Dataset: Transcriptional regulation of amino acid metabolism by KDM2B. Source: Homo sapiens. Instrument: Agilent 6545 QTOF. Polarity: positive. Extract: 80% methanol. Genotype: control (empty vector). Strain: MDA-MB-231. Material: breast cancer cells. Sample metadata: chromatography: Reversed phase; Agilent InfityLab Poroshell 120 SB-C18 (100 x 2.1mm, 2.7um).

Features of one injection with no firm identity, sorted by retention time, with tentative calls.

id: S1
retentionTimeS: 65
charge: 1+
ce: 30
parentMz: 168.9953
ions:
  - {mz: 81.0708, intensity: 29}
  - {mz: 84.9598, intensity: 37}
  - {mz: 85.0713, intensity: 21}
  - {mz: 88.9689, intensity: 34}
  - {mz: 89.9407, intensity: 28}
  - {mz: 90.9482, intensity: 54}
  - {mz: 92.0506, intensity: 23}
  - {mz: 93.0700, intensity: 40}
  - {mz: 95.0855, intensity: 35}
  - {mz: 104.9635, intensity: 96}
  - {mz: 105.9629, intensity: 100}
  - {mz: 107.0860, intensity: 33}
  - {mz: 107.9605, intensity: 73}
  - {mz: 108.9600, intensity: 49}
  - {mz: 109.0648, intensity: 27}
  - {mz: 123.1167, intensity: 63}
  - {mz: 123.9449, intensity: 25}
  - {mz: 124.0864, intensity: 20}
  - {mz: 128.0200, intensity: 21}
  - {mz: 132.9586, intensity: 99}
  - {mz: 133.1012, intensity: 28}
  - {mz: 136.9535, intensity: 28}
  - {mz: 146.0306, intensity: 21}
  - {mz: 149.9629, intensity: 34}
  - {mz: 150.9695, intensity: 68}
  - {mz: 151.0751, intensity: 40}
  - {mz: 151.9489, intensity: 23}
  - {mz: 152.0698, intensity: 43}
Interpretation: Reads as inorganic or metal-containing ion. A better scan would help confirm this. Estimated probability 0.78.

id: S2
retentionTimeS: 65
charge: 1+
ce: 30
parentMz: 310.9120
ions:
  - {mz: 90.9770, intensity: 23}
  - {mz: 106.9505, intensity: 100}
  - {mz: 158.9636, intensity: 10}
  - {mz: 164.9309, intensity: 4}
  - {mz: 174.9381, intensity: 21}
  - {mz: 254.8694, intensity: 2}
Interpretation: Reads as inorganic or metal-containing ion. Estimated probability 0.80.

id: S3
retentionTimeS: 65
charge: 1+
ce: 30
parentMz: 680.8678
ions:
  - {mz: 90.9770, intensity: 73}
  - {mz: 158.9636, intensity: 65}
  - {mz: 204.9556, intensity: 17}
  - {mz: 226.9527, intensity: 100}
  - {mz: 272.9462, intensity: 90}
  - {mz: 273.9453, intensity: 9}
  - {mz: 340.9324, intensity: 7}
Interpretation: Reads as inorganic or metal-containing ion. Estimated probability 0.80.

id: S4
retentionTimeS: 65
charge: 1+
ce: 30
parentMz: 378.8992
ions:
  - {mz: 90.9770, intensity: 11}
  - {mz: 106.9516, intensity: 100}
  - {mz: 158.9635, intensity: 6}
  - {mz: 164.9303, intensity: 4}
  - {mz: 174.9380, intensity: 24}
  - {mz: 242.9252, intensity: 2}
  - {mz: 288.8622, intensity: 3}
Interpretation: Reads as inorganic or metal-containing ion. Estimated probability 0.80.

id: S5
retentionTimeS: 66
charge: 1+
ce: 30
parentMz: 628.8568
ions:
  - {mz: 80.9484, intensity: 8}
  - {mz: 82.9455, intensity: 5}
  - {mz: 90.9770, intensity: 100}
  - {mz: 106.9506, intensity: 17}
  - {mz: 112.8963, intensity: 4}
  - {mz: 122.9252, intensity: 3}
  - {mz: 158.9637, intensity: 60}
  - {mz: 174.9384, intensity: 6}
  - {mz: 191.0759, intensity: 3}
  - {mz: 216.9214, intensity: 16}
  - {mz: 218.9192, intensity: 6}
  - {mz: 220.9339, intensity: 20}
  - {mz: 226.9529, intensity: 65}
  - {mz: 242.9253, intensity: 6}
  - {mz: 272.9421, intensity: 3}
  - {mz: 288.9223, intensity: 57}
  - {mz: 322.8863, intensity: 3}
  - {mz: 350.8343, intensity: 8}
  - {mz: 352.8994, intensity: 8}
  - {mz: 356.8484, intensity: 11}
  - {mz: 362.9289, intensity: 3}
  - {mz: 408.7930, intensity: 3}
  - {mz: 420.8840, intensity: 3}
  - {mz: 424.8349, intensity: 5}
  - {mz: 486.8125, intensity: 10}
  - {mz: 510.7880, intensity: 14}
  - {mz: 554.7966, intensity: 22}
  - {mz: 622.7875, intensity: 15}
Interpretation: Reads as inorganic or metal-containing ion. Estimated probability 0.80.

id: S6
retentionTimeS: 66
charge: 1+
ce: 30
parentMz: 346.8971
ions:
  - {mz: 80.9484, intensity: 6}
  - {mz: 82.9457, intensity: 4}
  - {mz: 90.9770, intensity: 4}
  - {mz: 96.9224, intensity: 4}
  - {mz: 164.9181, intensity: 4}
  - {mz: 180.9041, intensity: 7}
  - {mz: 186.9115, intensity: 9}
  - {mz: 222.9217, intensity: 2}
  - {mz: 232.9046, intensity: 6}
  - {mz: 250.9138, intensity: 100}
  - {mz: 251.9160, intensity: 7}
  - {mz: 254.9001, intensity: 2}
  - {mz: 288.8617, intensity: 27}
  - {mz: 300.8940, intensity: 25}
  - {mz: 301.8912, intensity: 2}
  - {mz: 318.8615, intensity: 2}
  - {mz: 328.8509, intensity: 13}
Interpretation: Reads as inorganic or metal-containing ion. Estimated probability 0.80.

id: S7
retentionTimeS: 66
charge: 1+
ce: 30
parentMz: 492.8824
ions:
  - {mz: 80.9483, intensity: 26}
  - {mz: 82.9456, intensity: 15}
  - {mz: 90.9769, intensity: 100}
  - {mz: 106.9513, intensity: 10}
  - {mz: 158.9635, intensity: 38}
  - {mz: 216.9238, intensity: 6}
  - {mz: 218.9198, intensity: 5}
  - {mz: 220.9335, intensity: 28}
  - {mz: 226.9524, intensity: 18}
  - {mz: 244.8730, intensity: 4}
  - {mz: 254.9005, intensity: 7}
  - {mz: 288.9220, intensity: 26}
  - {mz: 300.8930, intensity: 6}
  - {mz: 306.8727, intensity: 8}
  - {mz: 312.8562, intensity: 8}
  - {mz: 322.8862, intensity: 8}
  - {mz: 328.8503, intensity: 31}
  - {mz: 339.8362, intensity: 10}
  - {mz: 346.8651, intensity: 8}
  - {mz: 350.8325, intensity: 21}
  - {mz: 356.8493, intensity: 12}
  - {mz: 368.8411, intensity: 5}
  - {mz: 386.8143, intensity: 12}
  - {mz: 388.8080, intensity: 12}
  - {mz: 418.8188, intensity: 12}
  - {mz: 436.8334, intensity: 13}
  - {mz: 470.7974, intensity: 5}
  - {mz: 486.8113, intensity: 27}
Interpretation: Reads as inorganic or metal-containing ion. Estimated probability 0.80.

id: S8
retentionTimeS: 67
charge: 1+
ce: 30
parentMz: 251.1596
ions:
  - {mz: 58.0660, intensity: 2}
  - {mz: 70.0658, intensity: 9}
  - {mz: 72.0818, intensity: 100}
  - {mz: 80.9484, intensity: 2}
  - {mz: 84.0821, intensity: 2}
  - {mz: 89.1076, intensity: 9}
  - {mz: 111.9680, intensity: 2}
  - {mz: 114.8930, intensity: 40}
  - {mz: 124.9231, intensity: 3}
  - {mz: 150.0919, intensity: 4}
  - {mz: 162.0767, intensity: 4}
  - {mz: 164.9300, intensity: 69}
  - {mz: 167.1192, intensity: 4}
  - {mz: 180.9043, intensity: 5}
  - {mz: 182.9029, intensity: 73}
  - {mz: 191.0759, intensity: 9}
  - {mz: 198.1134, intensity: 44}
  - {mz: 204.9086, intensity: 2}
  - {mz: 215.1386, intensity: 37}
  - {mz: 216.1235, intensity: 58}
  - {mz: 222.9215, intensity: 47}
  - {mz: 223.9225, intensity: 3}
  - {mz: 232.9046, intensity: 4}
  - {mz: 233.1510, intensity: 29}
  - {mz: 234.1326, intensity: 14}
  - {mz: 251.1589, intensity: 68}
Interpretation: Mass differences fit H2O to 233.1510, H2O + NH3 to 216.1235. Fragments with one fitting formula: 89.1076 C4H13N2+, 70.0658 C4H8N+.
